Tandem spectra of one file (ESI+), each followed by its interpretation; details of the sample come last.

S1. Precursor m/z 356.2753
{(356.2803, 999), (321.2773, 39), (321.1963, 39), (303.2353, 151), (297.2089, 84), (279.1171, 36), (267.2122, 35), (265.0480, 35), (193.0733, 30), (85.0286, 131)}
Fragments with one fitting formula: 85.0286 C4H5O2+. No confident formula. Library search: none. RT = 0.7 min

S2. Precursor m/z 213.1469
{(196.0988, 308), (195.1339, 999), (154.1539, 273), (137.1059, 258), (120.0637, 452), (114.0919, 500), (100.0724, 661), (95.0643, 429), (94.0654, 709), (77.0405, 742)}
Best ion formula, uncertain: C12H21O3+. This scan alone may not settle the call. RT = 0.5 min

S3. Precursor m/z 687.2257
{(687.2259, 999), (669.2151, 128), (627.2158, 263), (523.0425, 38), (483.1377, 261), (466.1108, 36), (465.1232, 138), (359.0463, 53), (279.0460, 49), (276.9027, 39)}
Mass differences fit H2O to 669.2151. Tentative formulas, best first: C29H39N2O17+ 0.14. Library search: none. RT = 0.4 min

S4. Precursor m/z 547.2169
{(547.2157, 999) (precursor), (530.1953, 69) (C29H28N3O7+ loss of NH3), (530.1780, 47), (529.2089, 621) (C29H29N4O6+ loss of H2O), (511.1984, 541) (C29H27N4O5+ loss of 2 H2O), (485.2199, 57) (C28H29N4O4+ loss of CH2O3), (467.2076, 123), (451.1711, 47), (341.1152, 67), (229.0948, 54)}
Likely formula C29H30N4O7 ([M+H]+, ion C29H31N4O7+). RT = 0.5 min

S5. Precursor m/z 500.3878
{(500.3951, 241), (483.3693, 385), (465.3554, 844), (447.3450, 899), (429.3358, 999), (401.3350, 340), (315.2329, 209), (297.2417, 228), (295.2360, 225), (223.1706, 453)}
No confident formula. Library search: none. RT = 0.7 min

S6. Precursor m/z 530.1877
{(530.1921, 999) (precursor), (512.1811, 194) (C29H26N3O6+ loss of H2O), (471.1472, 47), (417.2159, 37), (416.2147, 22), (409.1429, 127) (C27H21O4+), (395.1273, 57) (C26H19O4+), (341.1148, 656), (295.1069, 111) (C17H15N2O3+), (145.0796, 17)}
Best ion formula, uncertain: C29H28N3O7+. Another ion of the same compound would help confirm this. RT = 0.6 min

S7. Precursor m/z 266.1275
{(266.1281, 999) (precursor), (249.1113, 104), (195.0923, 503) (C13H11N2+ loss of C3H5NO), (191.1065, 22), (165.0045, 18), (135.0789, 16), (133.0650, 25) (C9H9O+), (99.0447, 15), (92.0493, 35) (C6H6N+), (77.0399, 14)}
Likely formula C16H15N3O ([M+H]+, ion C16H16N3O+). RT = 0.5 min

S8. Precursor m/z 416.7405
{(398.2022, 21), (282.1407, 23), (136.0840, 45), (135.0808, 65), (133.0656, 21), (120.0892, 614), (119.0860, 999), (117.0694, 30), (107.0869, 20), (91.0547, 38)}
Fragments with one fitting formula: 135.0808 C9H11O+, 119.0860 C9H11+. No confident formula. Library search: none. RT = 0.7 min

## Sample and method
Organism or sample type: Homo sapiens
This injection: material: plasma; time: visit 3; clinical group: metabolic syndrome
Study: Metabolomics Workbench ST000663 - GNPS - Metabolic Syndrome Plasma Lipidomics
